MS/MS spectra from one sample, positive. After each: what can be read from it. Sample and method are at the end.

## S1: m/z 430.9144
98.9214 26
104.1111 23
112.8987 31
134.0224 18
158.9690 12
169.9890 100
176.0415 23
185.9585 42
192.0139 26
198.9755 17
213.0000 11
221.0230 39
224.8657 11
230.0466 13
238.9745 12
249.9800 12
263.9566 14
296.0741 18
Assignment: Reads as inorganic or metal-containing ion. A better scan would help confirm this. Estimated probability 0.74. RT = 0.2 min

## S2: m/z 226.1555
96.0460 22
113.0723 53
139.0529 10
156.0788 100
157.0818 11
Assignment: By mass alone: 113.0723 C5H9N2O+, 96.0460 C5H6NO+. No formula scored well. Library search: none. RT = 2.8 min

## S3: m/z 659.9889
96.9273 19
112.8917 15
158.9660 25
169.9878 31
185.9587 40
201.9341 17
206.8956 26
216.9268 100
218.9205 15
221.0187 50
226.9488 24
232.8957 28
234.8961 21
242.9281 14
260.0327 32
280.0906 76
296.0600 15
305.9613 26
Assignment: Reads as inorganic or metal-containing ion. A better scan would help confirm this. Estimated probability 0.70. RT = 0.2 min

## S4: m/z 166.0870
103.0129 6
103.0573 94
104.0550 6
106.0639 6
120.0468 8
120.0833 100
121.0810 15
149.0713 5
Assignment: Tentative composition C9H12NO2+. A better scan would help confirm this. Some main peaks are unassigned, so the spectrum may be mixed. RT = 0.5 min

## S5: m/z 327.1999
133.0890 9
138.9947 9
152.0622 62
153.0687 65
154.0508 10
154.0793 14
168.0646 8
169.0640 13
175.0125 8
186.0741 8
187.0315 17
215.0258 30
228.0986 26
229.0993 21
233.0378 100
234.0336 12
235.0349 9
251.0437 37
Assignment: Tentative composition C14H31O8+. A better scan would help confirm this. RT = 2.5 min

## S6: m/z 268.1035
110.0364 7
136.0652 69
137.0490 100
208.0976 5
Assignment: Likely Adenosine, Nc1ncnc2c1ncn2C1OC(CO)C(O)C1O (C10H13N5O4, [M+H]+). Likely class: Purine nucleosides. Estimated probability 0.81. RT = 0.9 min.
Possible structures for C10H13N5O4 [M+H]+ (probability): Adenosine, Nc1ncnc2c1ncn2C1OC(CO)C(O)C1O, p=81%; something else, p=19%

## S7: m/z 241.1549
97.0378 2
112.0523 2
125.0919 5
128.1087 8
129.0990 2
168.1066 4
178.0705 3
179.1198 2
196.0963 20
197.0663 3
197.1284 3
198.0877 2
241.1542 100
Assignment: Composition C12H21N2O3+; not identified further. A better scan would help confirm this. Estimated probability 0.92. RT = 0.5 min.
Fragment ions: m/z 128.1087 C7H14NO+; m/z 179.1198 C10H15N2O+; m/z 196.0963 C10H14NO3+; m/z 197.1284 C10H17N2O2+; m/z 241.1542 precursor

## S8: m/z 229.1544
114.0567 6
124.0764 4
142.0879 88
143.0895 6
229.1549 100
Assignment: Tentatively Tmap, CC(C(=O)N1CCCC1C(=O)[O-])[N+](C)(C)C (C11H21N2O3, [M]+). Estimated probability 0.69. RT = 0.4 min.
Fragment ions: m/z 114.0567 C5H8NO2+; m/z 124.0764 C7H10NO+; m/z 142.0879 C7H12NO2+; m/z 229.1549 precursor
Possible structures (probability): Tmap, CC(C(=O)N1CCCC1C(=O)[O-])[N+](C)(C)C as [M]+, p=69%; C[N+](C)(C)CCC(=O)N1CCCC1C(=O)O as [M]+ (in silico), p=3%; something else, p=28%

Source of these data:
Source given for the study: animalia
Instrument: maXis
Preparation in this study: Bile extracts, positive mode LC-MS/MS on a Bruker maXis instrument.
Sample metadata: method: positive mode LC-MS/MS, maXis; material: bile
Dataset: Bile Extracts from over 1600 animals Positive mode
Keywords: Bile Acids, Animals, Bile Salts
